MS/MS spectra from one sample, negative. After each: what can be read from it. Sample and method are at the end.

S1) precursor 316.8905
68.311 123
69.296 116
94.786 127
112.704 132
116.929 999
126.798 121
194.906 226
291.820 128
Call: Reads as inorganic or metal-containing ion. This scan alone may not settle the call. Eluted at 257 s. Collision energy 30.

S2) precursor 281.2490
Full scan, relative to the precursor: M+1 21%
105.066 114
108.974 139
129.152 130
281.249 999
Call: Best ion formula, uncertain: C18H33O2-. Eluted at 256 s. Collision energy 30.

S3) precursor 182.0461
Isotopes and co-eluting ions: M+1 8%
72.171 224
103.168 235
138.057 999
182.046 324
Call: Likely formula C8H9NO4 ([M-H]-, ion C8H8NO4-). This scan alone may not settle the call. Eluted at 255 s. Collision energy 30.
Peaks: 138.057 C7H8NO2- (CO2 lost); 182.046 precursor
Ranked candidates for C8H9NO4 [M-H]-: Dihydroxyphenylglycine, NC(C(=O)O)c1cc(O)cc(O)c1: 30%; none of these: 70%

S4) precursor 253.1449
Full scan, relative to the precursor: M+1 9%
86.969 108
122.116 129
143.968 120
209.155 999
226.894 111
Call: Likely formula C14H22O4 ([M-H]-, ion C14H21O4-). Eluted at 258 s. Collision energy 30.
Peaks: 209.155 C13H21O2- (CO2 lost)
Ranked candidates for C14H22O4 [M-H]-: C=C1C(=O)OC(CCCCCCCC)C1C(=O)O: 37%; none of these: 63%

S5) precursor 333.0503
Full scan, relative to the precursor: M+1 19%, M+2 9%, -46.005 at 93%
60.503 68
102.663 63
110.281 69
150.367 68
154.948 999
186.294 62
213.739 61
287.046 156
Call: Reads as inorganic or metal-containing ion. Eluted at 257 s. Collision energy 30.

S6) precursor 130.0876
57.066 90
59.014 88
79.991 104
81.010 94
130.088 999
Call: Likely formula C6H13NO2 ([M-H]-, ion C6H12NO2-). Eluted at 257 s. Collision energy 30.

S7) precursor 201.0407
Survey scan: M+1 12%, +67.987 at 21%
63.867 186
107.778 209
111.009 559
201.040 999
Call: The ion is C8H9O6-. This scan alone may not settle the call. Eluted at 259 s. Collision energy 30.
Peaks: 111.009 C5H3O3- (C3H6O3 lost); 201.040 precursor

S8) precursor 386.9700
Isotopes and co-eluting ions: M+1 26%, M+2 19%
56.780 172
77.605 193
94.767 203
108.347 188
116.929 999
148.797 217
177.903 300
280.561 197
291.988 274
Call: Reads as inorganic or metal-containing ion. Eluted at 257 s. Collision energy 30.

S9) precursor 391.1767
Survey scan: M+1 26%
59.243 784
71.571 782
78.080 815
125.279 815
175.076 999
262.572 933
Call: Best ion formula, uncertain: C21H27O7-. This scan alone may not settle the call. Some main peaks are unassigned, so the spectrum may be mixed. Eluted at 259 s. Collision energy 30.

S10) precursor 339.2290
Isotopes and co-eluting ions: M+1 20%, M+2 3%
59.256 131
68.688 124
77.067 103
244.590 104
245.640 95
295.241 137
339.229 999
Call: The ion is C18H31N2O4-. This scan alone may not settle the call. Eluted at 257 s. Collision energy 30.

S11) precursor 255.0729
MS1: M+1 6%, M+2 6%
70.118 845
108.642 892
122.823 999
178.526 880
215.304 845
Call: Best ion formula, uncertain: C8H15O9-. This ion alone may not settle the call. Eluted at 256 s. Collision energy 30.

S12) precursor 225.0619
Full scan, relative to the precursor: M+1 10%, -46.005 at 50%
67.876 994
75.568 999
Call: The ion is C7H13O8-. This scan alone may not settle the call. Some main peaks are unassigned, so the spectrum may be mixed. Eluted at 259 s. Collision energy 30.

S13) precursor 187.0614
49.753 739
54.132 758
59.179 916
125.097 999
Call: The ion is C8H11O5-. This scan alone may not settle the call. Some main peaks are unassigned, so the spectrum may be mixed. The spectrum may be mixed. Eluted at 259 s. Collision energy 30.

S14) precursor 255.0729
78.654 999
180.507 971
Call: Best ion formula, uncertain: C8H15O9-. This ion alone may not settle the call. Eluted at 260 s. Collision energy 30.

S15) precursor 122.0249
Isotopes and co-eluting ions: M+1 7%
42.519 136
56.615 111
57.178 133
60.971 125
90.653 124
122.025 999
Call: The ion is C6H4NO2-. This scan alone may not settle the call. Eluted at 258 s. Collision energy 30.

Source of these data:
Organism: Chryseobacterium timonianum
Acquired on: Thermo Orbitrap Exploris 120
Study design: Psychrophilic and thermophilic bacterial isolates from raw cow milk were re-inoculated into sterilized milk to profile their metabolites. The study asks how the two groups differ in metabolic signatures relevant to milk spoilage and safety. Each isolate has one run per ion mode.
Group: psychrophile
Strain: isolate G5
Treatment: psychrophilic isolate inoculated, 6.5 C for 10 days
Material: sterilized milk culture
Method: negative ion mode
Dataset: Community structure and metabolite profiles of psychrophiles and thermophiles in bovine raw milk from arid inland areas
